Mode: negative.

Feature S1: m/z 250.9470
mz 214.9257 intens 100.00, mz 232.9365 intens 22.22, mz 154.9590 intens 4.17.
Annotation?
Likely inorganic or metal-containing ion. Retention 22.6 min. CE 35.

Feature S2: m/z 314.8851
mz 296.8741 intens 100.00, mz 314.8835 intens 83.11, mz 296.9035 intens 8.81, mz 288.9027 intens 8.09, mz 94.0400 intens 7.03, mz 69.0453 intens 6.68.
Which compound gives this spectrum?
Likely inorganic or metal-containing ion. A better scan would help confirm this. Retention 22.6 min. CE 35.

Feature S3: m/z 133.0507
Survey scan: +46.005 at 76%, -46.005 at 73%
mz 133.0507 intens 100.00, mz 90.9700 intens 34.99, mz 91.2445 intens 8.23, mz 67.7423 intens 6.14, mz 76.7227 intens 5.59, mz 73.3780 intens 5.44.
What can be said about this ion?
Tentative composition C5H9O4-. A better scan would help confirm this. Retention 22.7 min. CE 35.

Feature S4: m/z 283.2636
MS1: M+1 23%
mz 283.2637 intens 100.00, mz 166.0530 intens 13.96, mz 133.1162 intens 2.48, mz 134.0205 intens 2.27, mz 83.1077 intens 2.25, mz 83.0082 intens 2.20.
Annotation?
Tentative composition C18H35O2-. Retention 22.7 min. CE 35.

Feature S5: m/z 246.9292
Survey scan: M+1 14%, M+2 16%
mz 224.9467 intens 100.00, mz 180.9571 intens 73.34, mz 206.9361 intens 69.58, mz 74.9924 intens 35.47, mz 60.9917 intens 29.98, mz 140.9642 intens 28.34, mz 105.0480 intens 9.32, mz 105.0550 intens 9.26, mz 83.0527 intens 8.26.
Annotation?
Likely inorganic or metal-containing ion. Retention 22.7 min. CE 35.

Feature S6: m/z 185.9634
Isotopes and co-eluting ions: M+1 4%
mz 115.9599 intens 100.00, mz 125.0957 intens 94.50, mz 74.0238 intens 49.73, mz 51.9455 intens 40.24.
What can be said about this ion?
Likely inorganic or metal-containing ion. A better scan would help confirm this. Retention 22.7 min. CE 35.

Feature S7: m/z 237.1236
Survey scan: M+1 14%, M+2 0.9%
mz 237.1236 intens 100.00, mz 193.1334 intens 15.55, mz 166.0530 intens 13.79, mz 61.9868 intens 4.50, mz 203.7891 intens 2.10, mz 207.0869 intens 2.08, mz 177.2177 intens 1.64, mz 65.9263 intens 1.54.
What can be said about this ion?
Tentative composition C12H17N2O3-. A better scan would help confirm this. Retention 22.8 min. CE 35.

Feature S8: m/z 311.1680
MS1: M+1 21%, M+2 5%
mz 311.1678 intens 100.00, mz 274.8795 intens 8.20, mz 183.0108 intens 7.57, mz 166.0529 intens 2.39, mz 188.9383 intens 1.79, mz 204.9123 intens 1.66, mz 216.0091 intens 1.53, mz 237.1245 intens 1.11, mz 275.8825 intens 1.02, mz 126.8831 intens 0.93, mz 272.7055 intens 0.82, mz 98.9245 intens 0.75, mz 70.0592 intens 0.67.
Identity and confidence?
Ion C17H27O3S-, likely [M-H]- of C17H28O3S; structure open. Retention 22.8 min. CE 35.

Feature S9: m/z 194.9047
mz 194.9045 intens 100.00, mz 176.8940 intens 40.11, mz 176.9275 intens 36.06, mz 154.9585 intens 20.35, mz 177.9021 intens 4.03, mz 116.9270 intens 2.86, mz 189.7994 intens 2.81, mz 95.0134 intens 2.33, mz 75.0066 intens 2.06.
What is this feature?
Likely inorganic or metal-containing ion. Retention 22.8 min. CE 35.

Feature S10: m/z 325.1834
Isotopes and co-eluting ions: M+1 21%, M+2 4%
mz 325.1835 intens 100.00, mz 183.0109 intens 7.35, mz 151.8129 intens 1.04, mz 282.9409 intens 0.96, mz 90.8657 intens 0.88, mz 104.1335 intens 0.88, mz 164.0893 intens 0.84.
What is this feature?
Tentative composition C18H29O3S-. Retention 22.8 min. CE 35.

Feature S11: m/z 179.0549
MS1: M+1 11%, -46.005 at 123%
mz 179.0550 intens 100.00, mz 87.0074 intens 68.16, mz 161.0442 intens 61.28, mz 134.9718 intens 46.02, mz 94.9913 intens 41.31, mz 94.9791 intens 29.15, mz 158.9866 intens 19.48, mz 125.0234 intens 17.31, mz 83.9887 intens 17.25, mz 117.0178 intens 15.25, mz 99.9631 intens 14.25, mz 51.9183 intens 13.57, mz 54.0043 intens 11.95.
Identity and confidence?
Composition C6H11O6-; not identified further. Retention 22.9 min. CE 35.

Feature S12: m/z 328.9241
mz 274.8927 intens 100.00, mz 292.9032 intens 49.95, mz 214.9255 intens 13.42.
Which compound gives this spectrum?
Likely inorganic or metal-containing ion. Retention 22.9 min. CE 35.

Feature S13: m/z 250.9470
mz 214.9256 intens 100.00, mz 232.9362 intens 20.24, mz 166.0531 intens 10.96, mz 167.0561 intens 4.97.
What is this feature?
Likely inorganic or metal-containing ion. Retention 23.0 min. CE 35.

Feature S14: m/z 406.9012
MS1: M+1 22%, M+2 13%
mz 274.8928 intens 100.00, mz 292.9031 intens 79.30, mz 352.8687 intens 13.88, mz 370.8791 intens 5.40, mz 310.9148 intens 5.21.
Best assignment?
Likely inorganic or metal-containing ion. Retention 23.0 min. CE 35.

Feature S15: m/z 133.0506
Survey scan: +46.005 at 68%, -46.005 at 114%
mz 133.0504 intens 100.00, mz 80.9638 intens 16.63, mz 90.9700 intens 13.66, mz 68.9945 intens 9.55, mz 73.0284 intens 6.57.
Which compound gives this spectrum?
Tentative composition C5H9O4-. A better scan would help confirm this. Retention 23.1 min. CE 35.

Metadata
Source: Mus musculus
MS platform: Thermo Q Exactive Orbitrap
Run details: genotype: wild type dam; treatment: 13C-glucose infusion of dam for 3 hours; health: normal pregnancy (euglycemic); material: fetal brain; time: embryonic day 15; chromatography: HILIC; SeQuant ZIC-HILIC (150 x 2.1mm,5um)
Dataset: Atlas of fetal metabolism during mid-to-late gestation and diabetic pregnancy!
